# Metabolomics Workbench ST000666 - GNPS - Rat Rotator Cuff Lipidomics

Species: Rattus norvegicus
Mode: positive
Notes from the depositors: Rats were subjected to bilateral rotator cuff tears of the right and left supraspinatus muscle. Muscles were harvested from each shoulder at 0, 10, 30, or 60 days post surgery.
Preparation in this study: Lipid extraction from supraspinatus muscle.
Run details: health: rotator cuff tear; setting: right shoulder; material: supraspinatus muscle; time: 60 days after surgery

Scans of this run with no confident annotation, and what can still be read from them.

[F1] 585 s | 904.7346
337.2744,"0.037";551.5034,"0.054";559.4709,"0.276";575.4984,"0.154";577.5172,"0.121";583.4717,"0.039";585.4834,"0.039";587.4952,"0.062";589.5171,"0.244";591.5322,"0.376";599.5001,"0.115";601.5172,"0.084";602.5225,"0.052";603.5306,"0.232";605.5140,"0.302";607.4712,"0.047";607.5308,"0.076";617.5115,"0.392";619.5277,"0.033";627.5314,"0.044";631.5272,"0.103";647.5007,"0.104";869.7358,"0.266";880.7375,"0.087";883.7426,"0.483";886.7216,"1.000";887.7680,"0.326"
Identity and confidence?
Ion formula C58H98NO6+; adduct and structure open.

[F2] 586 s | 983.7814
311.2573,"0.040";597.4868,"0.352";615.4941,"0.060";621.4876,"0.234";623.5024,"0.158";629.5449,"0.064";643.5303,"0.046" C41H71O5+;671.5054,"0.045" C45H67O4+;907.7686,"0.031";925.7258,"0.068" C61H97O6+;942.7546,"1.000" C61H100NO6+
Which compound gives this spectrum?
Tentative composition C63H103N2O6+. This ion alone may not settle the call.

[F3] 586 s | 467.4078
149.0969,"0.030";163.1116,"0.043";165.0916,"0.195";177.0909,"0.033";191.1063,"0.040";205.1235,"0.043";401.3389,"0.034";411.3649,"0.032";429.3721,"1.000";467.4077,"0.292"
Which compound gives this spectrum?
Tentative formulas, best first: C29H55O4+, score 0.88. The first would be C29H54O4 as [M+H]+. If C29H55O4+: main product ions: 205.1235 C13H17O2+, 165.0916 C10H13O2+, 163.1116 C11H15O+.

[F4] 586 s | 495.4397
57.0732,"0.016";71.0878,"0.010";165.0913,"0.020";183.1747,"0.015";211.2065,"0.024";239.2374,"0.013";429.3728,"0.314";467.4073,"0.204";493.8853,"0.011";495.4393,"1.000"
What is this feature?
Tentative formulas, best first: C31H59O4+, score 0.89. The first would be C31H58O4 as [M+H]+. If C31H59O4+: main product ions: 467.4073 C29H55O4+, 429.3728 C29H49O2+, 239.2374 C16H31O+, 211.2065 C14H27O+, 183.1747 C12H23O+, 165.0913 C10H13O2+.

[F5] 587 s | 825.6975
211.2070,"0.042" C14H27O+;263.2363,"0.045" C18H31O+;491.4112,"0.038";493.4261,"0.422" C31H57O4+;495.4406,"0.971" C31H59O4+;519.4406,"0.792" C33H59O4+;521.4548,"0.288" C33H61O4+;547.4719,"1.000" C35H63O4+;549.4886,"0.095" C35H65O4+;575.5038,"0.887" C37H67O4+;603.5331,"0.263" C39H71O4+;792.7018,"0.032";825.6931,"0.928" C53H93O6+ precursor
Identity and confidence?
Tentative composition C53H93O6+.

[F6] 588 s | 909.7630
59.0638,"0.052";261.2221,"0.049" C18H29O+;263.2371,"0.060" C18H31O+;317.2477,"0.033";337.2748,"0.053" C21H37O3+;523.4481,"0.037";595.4691,"0.049";597.4865,"1.000";599.5009,"0.685";877.7255,"0.103";909.7632,"0.724" C57H101N2O6+ precursor
Identity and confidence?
Tentative composition C57H101N2O6+. This ion alone may not settle the call.

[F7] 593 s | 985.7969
59.0639,"0.058";313.2732,"0.052" C19H37O3+;623.5023,"1.000";647.5016,"0.033";695.5016,"0.176" C42H67N2O6+;951.7432,"0.062";968.7690,"0.682" C63H102NO6+;985.7960,"0.804" C63H105N2O6+ precursor
Identity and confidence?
Tentative composition C63H105N2O6+. This ion alone may not settle the call.

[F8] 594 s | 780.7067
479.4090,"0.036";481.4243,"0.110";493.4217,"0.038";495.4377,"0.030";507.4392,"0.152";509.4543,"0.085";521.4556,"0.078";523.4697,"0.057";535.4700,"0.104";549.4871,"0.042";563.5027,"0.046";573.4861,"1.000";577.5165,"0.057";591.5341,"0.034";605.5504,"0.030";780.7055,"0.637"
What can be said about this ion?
Ion formula C48H94NO6+; adduct and structure open.

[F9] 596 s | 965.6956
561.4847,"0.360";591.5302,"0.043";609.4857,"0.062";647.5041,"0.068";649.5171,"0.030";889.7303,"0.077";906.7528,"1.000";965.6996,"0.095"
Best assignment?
Ion formula C61H98KO6+; adduct and structure open. This ion alone may not settle the call. Much of the strong signal is not assigned to this ion.

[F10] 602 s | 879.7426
261.2214,"0.008" C18H29O+;263.2376,"0.007" C18H31O+;337.2726,"0.007" C21H37O3+;339.2896,"0.007" C21H39O3+;521.4561,"0.031" C33H61O4+;523.4708,"0.077" C33H63O4+;525.4648,"0.008" C36H61O2+;541.4601,"0.005" C36H61O3+;543.4736,"0.007";547.4714,"0.100" C35H63O4+;549.4861,"0.054" C35H65O4+;575.5017,"0.106" C37H67O4+;597.4865,"0.053" C39H65O4+;599.5017,"0.062" C39H67O4+;601.5186,"0.021" C39H69O4+;603.5313,"0.016";623.5021,"0.006" C41H67O4+;861.7308,"0.033" C57H97O5+;876.9559,"0.011";879.7401,"1.000" C57H99O6+ precursor
Best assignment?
Tentative composition C57H99O6+.

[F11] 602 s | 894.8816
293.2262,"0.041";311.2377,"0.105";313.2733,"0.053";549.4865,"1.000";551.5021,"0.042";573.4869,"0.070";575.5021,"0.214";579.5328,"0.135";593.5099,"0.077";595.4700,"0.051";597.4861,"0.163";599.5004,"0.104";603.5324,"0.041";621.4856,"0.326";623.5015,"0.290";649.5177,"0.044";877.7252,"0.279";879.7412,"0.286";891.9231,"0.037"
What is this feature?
Tentative composition C57H116NO5+.

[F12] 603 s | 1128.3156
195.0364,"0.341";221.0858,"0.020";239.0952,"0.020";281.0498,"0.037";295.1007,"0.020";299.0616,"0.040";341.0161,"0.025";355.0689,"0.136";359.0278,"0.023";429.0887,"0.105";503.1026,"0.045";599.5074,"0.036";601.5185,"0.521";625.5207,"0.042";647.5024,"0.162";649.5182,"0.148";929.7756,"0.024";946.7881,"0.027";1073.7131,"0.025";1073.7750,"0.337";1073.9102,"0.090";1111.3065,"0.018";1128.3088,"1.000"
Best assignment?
Likely siloxane background ion. This scan alone may not settle the call.

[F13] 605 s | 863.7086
59.0639,"0.045";337.2719,"0.040" C19H38NaO3+;339.2903,"0.037" C21H39O3+;559.4685,"0.223" C34H64NaO4+;561.4864,"0.811";563.5027,"0.116";571.4738,"0.035";573.4859,"0.081";575.5042,"0.240";585.4888,"0.170";587.5040,"0.050";599.5017,"0.411";601.5179,"0.382";603.5330,"0.044";841.7271,"0.166";858.7531,"0.825";863.7208,"1.000" C54H96NaO6+ precursor
Annotation?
Tentative composition C54H96NaO6+.

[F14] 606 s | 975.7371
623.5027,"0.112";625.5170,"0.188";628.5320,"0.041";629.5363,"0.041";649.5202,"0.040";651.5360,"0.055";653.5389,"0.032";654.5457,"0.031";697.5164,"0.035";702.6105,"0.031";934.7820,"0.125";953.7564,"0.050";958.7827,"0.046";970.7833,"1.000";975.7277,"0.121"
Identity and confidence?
Tentative composition C63H100NaO6+.

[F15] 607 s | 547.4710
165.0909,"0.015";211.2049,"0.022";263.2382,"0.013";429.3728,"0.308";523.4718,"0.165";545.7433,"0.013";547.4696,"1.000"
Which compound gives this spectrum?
Tentative formulas, best first: C35H63O4+, score 0.85. The first would be C35H62O4 as [M+H]+. If C35H63O4+: peaks explained: 429.3728 C29H49O2+, 263.2382 C18H31O+, 211.2049 C14H27O+, 165.0909 C10H13O2+.
